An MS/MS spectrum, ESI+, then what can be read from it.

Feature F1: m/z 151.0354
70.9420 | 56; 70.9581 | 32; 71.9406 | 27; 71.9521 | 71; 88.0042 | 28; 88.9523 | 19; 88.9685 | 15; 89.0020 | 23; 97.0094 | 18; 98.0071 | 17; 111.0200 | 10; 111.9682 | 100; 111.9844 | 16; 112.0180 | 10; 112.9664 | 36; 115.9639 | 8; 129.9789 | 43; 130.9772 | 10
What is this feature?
Probably not a sample metabolite as such: magnesium adduct ion, MgC5H7N2O2+. A better scan would help confirm this. Estimated probability 0.79. Retention 347 s.

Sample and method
Source given for the study: food fermentation metagenome
Mass spectrometer: Q Exactive
Preparation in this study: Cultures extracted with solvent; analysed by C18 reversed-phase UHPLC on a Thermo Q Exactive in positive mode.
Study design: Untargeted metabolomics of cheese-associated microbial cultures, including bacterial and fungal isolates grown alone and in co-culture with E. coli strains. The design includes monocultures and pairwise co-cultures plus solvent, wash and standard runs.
Method: C18 RP-UHPLC positive, Q Exactive
Project: cheese cultures - Jan 2018
Tags: cheese, bacteria, fungi, untargeted
